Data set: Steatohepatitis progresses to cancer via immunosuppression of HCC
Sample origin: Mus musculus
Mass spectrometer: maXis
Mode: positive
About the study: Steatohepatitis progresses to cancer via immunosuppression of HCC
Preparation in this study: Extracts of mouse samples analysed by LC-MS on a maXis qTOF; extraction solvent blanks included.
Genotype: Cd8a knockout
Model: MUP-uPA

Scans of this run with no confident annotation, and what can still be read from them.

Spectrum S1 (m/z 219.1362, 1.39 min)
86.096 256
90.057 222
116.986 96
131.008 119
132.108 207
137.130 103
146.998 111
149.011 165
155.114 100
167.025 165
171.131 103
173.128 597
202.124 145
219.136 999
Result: The ion is C9H19N2O4+. A better scan would help confirm this.

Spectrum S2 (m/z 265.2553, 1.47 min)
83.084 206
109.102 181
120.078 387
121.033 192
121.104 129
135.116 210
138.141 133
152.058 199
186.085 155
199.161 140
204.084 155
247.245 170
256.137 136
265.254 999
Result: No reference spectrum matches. No formula scored well. Losses from the precursor: H2O to 247.245. Fragments with one fitting formula: 109.102 C8H13+.

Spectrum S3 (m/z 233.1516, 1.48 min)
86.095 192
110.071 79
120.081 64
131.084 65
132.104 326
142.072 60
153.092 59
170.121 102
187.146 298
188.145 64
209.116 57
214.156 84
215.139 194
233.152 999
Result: Tentative composition C10H21N2O4+.
Candidates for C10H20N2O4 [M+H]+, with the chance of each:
- 13% 2-[(3-amino-2-hydroxybutanoyl)amino]-4-methylpentanoic acid, CC(C)CC(NC(=O)C(O)C(C)N)C(=O)O
- 3% Threonylleucine, CC(C)CC(NC(=O)C(N)C(C)O)C(=O)O
- 84% not listed
Peak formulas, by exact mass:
- 86.095 = C5H12N+
- 120.081 = C8H10N+
- 132.104 = C6H14NO2+
- 153.092 = C9H13O2+ (CH8N2O2 lost)
- 187.146 = C9H19N2O2+ (CH2O2 lost)
- 215.139 = C10H19N2O3+ (H2O lost)
- 233.152 = C10H21N2O4+ (precursor)

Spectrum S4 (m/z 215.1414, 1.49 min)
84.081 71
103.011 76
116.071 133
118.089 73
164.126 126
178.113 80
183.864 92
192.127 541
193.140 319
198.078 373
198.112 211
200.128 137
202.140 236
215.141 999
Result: Tentative composition C10H19N2O3+. A better scan would help confirm this.

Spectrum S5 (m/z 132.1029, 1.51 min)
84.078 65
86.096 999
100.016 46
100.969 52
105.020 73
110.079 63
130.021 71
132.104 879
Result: C6H14NO2+; most likely C6H13NO2 as [M+H]+. No structure assigned. Class: Carboxylic acids and derivatives. A better scan would help confirm this.
Candidates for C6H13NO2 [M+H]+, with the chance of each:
- 19% Leucine, CC(C)CC(N)C(=O)O
- 6% Isoleucine, CCC(C)C(N)C(=O)O
- 4% N-Methylvaline, CNC(C(=O)O)C(C)C
- 71% not listed
Peak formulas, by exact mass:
- 86.096 = C5H12N+ (CH2O2 lost)
- 132.104 = C6H14NO2+ (precursor)

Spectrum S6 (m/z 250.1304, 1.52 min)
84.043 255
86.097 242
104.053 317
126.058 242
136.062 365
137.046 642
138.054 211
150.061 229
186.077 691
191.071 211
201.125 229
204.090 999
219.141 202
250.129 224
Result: The ion is C10H20NO6+. A better scan would help confirm this.

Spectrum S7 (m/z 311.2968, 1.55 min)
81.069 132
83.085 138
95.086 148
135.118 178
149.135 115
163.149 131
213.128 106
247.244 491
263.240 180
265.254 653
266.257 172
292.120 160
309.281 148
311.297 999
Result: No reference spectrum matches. Tentative formulas, best first: C20H39O2+, score 0.59. Top candidate: [M+H]+ of C20H38O2. If C20H39O2+: fragment formulas: 265.254 C18H33O+, 263.240 C18H31O+, 247.244 C18H31+, 163.149 C12H19+, 149.135 C11H17+, 135.118 C10H15+, 95.086 C7H11+, 83.085 C6H11+, 81.069 C6H9+. Losses from the precursor: C2H6O to 265.254.

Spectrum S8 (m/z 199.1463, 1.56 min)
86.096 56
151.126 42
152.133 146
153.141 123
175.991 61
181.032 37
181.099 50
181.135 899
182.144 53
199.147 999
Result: Tentative composition C10H19N2O2+.
Peak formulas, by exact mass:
- 86.096 = C5H12N+
- 153.141 = C9H17N2+ (CH2O2 lost)
- 181.135 = C10H17N2O+ (H2O lost)
- 199.147 = C10H19N2O2+ (precursor)

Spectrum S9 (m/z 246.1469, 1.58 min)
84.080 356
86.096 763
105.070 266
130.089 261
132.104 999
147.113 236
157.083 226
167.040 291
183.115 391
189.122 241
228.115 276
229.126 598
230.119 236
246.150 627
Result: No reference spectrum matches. No formula scored well. Fragments with one fitting formula: 86.096 C5H12N+, 84.080 C5H10N+.

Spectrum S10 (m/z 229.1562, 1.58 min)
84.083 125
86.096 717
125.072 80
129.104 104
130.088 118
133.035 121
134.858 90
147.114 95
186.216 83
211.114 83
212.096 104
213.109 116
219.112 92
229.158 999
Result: C11H21N2O3+; most likely C11H20N2O3 as [M+H]+. No structure assigned. Class: Carboxylic acids and derivatives. A better scan would help confirm this.
Peak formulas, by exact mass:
- 84.083 = C5H10N+
- 86.096 = C5H12N+
- 125.072 = C6H9N2O+
- 129.104 = C6H13N2O+
- 130.088 = C6H12NO2+ (C5H9NO lost)
- 147.114 = C6H15N2O2+ (C5H6O lost)
- 229.158 = C11H21N2O3+ (precursor)

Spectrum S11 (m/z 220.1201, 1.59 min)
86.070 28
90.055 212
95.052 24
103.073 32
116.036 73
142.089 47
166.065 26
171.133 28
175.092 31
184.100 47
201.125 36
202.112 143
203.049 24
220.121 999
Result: [M+H]+ of C9H17NO5; best candidate, uncertain: pantothenic acid, CC(C)(CO)C(O)C(=O)NCCC(=O)O.
Candidates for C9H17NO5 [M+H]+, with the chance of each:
- 58% pantothenic acid, CC(C)(CO)C(O)C(=O)NCCC(=O)O
- 3% 2-[(2,4-dihydroxy-3,3-dimethylbutanoyl)amino]propanoic acid, CC(NC(=O)C(O)C(C)(C)CO)C(=O)O
- 39% not listed
Peak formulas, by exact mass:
- 90.055 = C3H8NO2+
- 95.052 = C6H7O+
- 116.036 = C4H6NO3+
- 142.089 = C7H12NO2+ (C2H6O3 lost)
- 184.100 = C9H14NO3+ (2 H2O lost)
- 220.121 = C9H18NO5+ (precursor)

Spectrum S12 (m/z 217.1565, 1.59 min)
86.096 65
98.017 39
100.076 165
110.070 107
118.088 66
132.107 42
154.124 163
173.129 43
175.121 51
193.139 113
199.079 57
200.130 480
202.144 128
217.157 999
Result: Tentative composition C10H21N2O3+.
Peak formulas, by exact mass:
- 86.096 = C5H12N+
- 100.076 = C5H10NO+
- 118.088 = C5H12NO2+ (C5H9NO lost)
- 154.124 = C9H16NO+ (CH5NO2 lost)
- 173.129 = C8H17N2O2+ (C2H4O lost)
- 200.130 = C10H18NO3+ (NH3 lost)
- 217.157 = C10H21N2O3+ (precursor)

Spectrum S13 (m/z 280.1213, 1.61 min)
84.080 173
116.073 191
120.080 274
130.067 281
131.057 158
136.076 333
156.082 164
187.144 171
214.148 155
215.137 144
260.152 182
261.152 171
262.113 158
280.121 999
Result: Tentative composition C14H18NO5+. A better scan would help confirm this.

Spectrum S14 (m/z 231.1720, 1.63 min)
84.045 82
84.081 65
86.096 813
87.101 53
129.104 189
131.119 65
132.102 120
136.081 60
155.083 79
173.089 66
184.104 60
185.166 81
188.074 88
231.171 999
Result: C11H23N2O3+; most likely C11H22N2O3 as [M+H]+. No structure assigned. Class: Carboxylic acids and derivatives.
Peak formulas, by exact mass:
- 84.045 = C4H6NO+
- 84.081 = C5H10N+
- 86.096 = C5H12N+
- 129.104 = C6H13N2O+
- 131.119 = C6H15N2O+
- 132.102 = C6H14NO2+ (C5H9NO lost)
- 185.166 = C10H21N2O+ (CH2O2 lost)
- 231.171 = C11H23N2O3+ (precursor)

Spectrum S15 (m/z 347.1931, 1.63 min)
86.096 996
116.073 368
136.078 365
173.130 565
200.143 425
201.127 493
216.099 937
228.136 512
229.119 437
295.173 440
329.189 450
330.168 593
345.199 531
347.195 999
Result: C14H27N4O6+; most likely C14H26N4O6 as [M+H]+. No structure assigned. Class: Polypeptides. A better scan would help confirm this.
Peak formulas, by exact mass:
- 86.096 = C5H12N+
- 136.078 = C8H10NO+
- 173.130 = C8H17N2O2+
- 216.099 = C8H14N3O4+
- 228.136 = C10H18N3O3+
- 229.119 = C10H17N2O4+
- 330.168 = C14H24N3O6+ (NH3 lost)
- 347.195 = C14H27N4O6+ (precursor)
